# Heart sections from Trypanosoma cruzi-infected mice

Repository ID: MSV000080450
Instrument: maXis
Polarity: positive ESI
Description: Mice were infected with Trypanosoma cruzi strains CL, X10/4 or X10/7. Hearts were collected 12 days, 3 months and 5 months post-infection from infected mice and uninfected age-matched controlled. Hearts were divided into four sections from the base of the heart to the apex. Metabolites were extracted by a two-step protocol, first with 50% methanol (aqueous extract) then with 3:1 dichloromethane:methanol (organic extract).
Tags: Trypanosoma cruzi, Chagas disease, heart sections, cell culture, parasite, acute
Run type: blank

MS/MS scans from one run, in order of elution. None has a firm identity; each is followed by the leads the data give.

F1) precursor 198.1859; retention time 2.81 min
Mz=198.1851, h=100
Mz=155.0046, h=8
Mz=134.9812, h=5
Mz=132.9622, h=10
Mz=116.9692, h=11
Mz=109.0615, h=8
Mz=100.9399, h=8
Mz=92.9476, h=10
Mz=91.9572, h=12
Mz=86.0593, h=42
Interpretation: C12H24NO+; most likely C12H23NO as [M+H]+. No structure assigned.

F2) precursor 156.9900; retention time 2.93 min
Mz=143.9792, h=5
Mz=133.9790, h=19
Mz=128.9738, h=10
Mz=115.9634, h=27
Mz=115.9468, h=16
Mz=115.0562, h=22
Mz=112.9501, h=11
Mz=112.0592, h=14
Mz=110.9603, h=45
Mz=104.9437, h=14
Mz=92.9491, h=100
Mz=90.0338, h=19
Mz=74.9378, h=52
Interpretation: Reads as inorganic or metal-containing ion.

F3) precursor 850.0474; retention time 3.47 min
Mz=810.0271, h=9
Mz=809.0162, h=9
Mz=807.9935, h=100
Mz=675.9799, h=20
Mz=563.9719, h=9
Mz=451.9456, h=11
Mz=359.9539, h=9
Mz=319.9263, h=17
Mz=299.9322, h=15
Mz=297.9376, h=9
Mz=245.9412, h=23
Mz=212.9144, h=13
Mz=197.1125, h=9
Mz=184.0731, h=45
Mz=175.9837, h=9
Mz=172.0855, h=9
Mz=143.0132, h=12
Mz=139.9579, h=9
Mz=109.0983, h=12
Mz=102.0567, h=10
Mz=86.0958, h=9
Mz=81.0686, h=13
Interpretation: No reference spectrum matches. No formula scored well.

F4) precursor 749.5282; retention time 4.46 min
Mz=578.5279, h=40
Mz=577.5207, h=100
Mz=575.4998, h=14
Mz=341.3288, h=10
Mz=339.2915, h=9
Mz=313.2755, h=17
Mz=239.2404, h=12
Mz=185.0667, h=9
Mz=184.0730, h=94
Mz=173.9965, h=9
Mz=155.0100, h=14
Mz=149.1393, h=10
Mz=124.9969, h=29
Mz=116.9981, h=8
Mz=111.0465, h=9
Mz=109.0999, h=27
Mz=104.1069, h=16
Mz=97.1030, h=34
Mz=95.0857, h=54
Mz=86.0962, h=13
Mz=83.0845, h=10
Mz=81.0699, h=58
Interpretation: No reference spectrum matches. No formula scored well.

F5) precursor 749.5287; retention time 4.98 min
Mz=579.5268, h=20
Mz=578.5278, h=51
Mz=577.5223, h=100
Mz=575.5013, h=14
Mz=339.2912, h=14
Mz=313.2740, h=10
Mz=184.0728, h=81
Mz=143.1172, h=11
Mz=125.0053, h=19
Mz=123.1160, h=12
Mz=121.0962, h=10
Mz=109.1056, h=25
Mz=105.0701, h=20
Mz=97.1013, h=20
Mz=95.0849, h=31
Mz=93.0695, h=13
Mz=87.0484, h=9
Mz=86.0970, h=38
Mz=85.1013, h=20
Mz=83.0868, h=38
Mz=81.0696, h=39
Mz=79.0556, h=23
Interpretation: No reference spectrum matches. No formula scored well.

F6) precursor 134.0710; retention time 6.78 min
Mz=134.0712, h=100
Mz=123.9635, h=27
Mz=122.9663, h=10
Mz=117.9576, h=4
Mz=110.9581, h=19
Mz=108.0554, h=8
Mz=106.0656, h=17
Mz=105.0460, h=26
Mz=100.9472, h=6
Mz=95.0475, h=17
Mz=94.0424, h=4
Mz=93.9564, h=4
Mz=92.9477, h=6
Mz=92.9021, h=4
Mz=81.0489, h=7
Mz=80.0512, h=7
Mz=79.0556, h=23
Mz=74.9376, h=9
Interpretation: C7H8N3+; most likely C7H7N3 as [M+H]+. No structure assigned.

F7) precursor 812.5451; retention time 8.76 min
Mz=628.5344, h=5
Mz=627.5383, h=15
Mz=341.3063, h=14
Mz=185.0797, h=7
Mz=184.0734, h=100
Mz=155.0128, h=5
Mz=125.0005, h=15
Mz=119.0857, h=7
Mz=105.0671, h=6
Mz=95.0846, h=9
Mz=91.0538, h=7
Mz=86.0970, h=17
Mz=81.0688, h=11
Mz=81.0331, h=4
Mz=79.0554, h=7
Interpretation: C44H79NO10P+; most likely C44H78NO10P as [M+H]+. No structure assigned. Class: Glycerophospholipids.

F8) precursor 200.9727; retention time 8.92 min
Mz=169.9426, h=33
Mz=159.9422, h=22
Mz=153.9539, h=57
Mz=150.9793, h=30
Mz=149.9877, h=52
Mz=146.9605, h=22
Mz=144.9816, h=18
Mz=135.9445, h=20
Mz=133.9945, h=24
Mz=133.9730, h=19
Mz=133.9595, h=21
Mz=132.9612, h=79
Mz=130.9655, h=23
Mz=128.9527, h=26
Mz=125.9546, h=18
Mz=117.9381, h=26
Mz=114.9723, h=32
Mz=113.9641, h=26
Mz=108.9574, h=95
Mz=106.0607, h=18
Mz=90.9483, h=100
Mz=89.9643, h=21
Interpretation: Reads as inorganic or metal-containing ion. This scan alone may not settle the call.

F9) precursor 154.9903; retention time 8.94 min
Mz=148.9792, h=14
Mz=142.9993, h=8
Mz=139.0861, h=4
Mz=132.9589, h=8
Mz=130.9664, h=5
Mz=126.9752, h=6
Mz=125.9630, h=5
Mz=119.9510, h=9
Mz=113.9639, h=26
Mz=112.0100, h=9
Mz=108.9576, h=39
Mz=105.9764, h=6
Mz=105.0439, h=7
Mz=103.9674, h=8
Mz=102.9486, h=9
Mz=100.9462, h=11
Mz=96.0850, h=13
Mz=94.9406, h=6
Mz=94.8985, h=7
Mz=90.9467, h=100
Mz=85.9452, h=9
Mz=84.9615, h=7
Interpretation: Reads as inorganic or metal-containing ion. This scan alone may not settle the call.

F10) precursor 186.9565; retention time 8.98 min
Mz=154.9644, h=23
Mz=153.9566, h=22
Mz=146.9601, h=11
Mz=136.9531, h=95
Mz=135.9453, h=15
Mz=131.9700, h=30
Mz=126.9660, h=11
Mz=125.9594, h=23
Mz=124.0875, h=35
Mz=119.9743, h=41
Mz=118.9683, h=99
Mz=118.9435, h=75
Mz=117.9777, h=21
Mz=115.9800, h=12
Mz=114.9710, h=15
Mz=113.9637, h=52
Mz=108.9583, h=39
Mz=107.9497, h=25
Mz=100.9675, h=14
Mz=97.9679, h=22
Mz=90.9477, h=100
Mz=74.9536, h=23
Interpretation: Ion formula probably C4H5Cl2O4+. This scan alone may not settle the call. Much of the strong signal is not assigned to this ion.

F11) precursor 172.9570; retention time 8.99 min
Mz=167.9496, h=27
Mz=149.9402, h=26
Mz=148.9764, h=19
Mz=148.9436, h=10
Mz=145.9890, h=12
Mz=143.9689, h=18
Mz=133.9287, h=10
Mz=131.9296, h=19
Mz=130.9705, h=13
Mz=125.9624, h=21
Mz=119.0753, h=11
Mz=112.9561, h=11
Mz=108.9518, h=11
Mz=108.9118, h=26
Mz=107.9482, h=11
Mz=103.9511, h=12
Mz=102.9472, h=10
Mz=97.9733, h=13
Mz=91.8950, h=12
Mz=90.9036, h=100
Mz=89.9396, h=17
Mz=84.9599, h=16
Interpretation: Reads as inorganic or metal-containing ion. This scan alone may not settle the call.

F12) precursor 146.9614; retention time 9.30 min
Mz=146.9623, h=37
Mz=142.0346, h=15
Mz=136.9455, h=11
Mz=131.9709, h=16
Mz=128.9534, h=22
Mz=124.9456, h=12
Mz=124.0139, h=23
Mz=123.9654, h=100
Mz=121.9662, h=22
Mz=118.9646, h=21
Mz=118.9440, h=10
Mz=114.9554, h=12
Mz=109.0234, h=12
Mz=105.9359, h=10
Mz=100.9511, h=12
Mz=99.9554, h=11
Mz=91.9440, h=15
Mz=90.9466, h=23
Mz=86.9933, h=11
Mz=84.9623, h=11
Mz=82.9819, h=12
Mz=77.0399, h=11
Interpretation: Reads as inorganic or metal-containing ion. This scan alone may not settle the call.

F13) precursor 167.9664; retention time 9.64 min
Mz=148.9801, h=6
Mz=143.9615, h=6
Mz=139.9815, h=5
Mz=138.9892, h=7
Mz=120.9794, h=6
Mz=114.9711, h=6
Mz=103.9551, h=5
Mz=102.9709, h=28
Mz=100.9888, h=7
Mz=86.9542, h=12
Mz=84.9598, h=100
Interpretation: Reads as inorganic or metal-containing ion.
